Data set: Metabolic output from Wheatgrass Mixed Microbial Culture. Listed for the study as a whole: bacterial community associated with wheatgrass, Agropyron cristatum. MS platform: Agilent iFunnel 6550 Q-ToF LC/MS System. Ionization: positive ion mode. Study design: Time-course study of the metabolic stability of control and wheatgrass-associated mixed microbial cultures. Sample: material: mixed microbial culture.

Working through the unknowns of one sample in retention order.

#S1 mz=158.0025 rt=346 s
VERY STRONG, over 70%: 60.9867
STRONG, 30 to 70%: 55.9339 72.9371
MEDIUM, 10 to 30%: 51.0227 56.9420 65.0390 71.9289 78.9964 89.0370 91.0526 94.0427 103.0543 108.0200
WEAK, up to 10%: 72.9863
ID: Likely inorganic or metal-containing ion.

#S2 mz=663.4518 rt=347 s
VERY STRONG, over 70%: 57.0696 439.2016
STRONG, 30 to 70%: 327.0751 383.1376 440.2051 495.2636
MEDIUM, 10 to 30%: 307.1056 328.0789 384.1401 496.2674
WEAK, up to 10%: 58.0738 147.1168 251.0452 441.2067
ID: [M+H]+ of C42H63O4P; probably Tris(2,4-di-tert-butylphenyl)phosphate, CC(C)(C)c1ccc(OP(=O)(Oc2ccc(C(C)(C)C)cc2C(C)(C)C)Oc2ccc(C(C)(C)C)cc2C(C)(C)C)c(C(C)(C)C)c1 or a near isomer.
Peak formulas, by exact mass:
- m/z 495.2636 C30H40O4P+
- m/z 439.2016 C26H32O4P+
- m/z 251.0452 C12H12O4P+
- m/z 147.1168 C11H15+
- m/z 57.0696 C4H9+
Ranked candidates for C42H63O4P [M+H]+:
- Tris(2,4-di-tert-butylphenyl)phosphate, CC(C)(C)c1ccc(OP(=O)(Oc2ccc(C(C)(C)C)cc2C(C)(C)C)Oc2ccc(C(C)(C)C)cc2C(C)(C)C)c(C(C)(C)C)c1: 0.39
- tris(3,5-ditert-butylphenyl) phosphate, CC(C)(C)c1cc(OP(=O)(Oc2cc(C(C)(C)C)cc(C(C)(C)C)c2)Oc2cc(C(C)(C)C)cc(C(C)(C)C)c2)cc(C(C)(C)C)c1: 0.03
- other: 0.58

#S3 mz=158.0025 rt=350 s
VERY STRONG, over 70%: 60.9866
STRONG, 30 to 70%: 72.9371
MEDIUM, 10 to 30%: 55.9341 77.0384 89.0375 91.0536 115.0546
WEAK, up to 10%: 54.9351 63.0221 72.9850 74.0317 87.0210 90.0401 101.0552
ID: Unknown.

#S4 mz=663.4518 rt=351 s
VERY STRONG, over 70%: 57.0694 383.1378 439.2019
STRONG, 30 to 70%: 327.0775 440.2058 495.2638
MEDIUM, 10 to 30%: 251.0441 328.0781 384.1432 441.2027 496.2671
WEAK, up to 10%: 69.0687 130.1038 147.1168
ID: [M+H]+ of C42H63O4P; probably Tris(2,4-di-tert-butylphenyl)phosphate, CC(C)(C)c1ccc(OP(=O)(Oc2ccc(C(C)(C)C)cc2C(C)(C)C)Oc2ccc(C(C)(C)C)cc2C(C)(C)C)c(C(C)(C)C)c1 or a near isomer.
Peak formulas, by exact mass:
- m/z 495.2638 C30H40O4P+
- m/z 439.2019 C26H32O4P+
- m/z 327.0775 C18H16O4P+
- m/z 147.1168 C11H15+
- m/z 57.0694 C4H9+
Ranked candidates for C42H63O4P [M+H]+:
- Tris(2,4-di-tert-butylphenyl)phosphate, CC(C)(C)c1ccc(OP(=O)(Oc2ccc(C(C)(C)C)cc2C(C)(C)C)Oc2ccc(C(C)(C)C)cc2C(C)(C)C)c(C(C)(C)C)c1: 0.39
- tris(3,5-ditert-butylphenyl) phosphate, CC(C)(C)c1cc(OP(=O)(Oc2cc(C(C)(C)C)cc(C(C)(C)C)c2)Oc2cc(C(C)(C)C)cc(C(C)(C)C)c2)cc(C(C)(C)C)c1: 0.03
- other: 0.58

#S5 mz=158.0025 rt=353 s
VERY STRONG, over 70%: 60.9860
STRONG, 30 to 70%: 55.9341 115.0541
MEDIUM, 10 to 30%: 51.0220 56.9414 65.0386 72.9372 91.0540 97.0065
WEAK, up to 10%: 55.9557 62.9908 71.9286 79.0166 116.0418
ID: No confident match or formula.

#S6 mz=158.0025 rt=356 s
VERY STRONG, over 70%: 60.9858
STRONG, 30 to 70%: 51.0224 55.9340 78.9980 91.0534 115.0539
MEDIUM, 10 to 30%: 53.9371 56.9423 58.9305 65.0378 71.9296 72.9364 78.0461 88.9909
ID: Likely inorganic or metal-containing ion. This scan alone may not settle the call.

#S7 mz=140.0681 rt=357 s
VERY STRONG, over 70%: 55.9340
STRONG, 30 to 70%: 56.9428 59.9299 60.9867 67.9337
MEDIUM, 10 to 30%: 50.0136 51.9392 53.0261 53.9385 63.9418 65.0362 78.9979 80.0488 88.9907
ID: Likely inorganic or metal-containing ion.

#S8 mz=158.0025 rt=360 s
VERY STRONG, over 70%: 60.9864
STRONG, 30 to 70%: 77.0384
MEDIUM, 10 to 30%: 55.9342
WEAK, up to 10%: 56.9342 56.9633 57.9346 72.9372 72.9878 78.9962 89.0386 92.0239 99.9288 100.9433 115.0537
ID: By mass alone: 92.0239 C4H2N3+.

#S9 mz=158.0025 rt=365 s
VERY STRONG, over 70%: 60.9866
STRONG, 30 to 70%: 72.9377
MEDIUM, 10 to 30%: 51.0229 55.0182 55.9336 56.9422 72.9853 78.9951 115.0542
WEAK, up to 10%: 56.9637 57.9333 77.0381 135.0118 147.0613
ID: Likely inorganic or metal-containing ion.

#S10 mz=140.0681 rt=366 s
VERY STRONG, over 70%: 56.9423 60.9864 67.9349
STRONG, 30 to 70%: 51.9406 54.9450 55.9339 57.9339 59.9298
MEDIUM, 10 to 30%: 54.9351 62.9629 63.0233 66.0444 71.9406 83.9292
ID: Likely inorganic or metal-containing ion.

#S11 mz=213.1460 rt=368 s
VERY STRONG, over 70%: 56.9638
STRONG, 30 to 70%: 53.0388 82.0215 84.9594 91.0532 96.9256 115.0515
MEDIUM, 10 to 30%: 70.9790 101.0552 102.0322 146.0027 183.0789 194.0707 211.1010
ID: No confident match or formula.

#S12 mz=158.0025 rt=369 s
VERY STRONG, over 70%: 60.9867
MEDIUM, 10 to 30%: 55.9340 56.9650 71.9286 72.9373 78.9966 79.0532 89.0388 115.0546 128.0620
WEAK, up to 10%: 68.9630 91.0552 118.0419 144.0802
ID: Likely inorganic or metal-containing ion.

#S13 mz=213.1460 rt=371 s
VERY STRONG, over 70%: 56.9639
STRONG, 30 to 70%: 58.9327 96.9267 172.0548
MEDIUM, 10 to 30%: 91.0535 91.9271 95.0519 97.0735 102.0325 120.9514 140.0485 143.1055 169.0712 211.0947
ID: No annotation.

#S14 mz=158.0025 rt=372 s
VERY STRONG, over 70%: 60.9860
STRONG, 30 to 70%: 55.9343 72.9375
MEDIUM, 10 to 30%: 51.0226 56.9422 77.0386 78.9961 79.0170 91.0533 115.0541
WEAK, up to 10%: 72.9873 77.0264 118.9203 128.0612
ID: Likely inorganic or metal-containing ion.

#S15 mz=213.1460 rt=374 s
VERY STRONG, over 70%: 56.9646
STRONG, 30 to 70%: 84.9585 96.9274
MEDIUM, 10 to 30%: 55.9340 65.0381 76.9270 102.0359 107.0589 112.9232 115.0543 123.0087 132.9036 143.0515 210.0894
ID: Unassigned.

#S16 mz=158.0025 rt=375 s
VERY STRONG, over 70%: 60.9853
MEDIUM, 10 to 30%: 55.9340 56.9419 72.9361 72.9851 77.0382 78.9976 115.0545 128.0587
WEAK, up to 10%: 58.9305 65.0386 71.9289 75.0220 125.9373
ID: Likely inorganic or metal-containing ion.

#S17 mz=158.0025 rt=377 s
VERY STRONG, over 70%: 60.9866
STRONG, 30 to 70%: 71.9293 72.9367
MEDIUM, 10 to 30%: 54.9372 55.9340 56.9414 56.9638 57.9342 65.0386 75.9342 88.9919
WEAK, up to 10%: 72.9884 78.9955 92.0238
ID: Likely inorganic or metal-containing ion.

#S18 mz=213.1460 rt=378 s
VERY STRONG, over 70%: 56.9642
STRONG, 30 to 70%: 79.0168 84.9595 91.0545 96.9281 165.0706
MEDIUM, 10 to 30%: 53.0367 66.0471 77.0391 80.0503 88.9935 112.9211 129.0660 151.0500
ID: Unknown.

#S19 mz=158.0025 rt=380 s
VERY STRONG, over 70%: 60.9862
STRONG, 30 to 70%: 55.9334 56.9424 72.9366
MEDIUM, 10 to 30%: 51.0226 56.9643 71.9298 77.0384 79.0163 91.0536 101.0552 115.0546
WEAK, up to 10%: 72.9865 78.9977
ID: Likely inorganic or metal-containing ion.

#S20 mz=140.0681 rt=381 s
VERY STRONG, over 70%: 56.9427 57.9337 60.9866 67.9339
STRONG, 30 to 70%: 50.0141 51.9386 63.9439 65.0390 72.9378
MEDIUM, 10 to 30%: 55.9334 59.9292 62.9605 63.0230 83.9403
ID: Likely inorganic or metal-containing ion.

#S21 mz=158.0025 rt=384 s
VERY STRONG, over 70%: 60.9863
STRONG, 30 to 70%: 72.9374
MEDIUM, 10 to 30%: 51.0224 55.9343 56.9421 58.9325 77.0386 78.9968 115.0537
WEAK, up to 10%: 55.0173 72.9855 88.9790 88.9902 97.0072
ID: Likely inorganic or metal-containing ion.

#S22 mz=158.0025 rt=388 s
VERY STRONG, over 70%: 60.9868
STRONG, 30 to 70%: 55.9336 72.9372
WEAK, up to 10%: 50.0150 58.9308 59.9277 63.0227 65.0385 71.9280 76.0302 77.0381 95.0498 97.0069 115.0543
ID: Likely inorganic or metal-containing ion.

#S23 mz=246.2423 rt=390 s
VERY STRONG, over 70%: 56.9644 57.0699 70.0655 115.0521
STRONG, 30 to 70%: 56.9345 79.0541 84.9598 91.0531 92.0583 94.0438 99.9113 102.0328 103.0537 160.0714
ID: Ion formula probably C14H32NO2+. Some main peaks are unassigned, so the spectrum may be mixed.

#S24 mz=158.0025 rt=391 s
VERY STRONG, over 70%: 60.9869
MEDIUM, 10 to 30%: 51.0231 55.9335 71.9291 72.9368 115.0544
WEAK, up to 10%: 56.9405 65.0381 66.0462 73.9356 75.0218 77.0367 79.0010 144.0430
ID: Likely inorganic or metal-containing ion.

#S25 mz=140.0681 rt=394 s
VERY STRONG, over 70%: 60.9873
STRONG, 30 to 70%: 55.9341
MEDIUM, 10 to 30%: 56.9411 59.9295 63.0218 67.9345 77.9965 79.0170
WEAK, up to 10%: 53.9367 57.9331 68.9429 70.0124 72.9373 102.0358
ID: Likely inorganic or metal-containing ion. This scan alone may not settle the call.

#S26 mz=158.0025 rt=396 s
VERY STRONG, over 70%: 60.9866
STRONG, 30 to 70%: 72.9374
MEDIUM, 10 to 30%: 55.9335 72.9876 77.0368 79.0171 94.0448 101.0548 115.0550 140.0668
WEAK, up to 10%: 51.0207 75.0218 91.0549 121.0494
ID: Likely inorganic or metal-containing ion. This scan alone may not settle the call.

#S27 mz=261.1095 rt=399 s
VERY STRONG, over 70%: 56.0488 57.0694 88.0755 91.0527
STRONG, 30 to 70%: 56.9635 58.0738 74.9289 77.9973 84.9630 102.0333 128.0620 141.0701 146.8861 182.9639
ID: Ion formula probably C13H18NaO4+. This scan alone may not settle the call. Some main peaks are unassigned, so the spectrum may be mixed.

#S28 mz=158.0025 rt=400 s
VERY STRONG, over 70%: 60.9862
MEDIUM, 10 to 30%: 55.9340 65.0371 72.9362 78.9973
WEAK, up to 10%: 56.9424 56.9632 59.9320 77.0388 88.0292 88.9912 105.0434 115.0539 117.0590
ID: By mass alone: 77.0388 C6H5+.

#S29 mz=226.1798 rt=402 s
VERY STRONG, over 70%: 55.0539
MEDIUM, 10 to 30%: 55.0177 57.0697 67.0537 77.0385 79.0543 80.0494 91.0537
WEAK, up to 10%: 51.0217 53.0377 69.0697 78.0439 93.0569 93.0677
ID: C13H24NO2+; most likely C13H23NO2 as [M+H]+. No structure assigned.
Peak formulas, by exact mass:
- m/z 91.0537 C7H7+
- m/z 80.0494 C5H6N+
- m/z 79.0543 C6H7+
- m/z 77.0385 C6H5+
- m/z 69.0697 C5H9+
- m/z 67.0537 C5H7+
- m/z 57.0697 C4H9+
- m/z 55.0539 C4H7+
- m/z 55.0177 C3H3O+
- m/z 53.0377 C4H5+
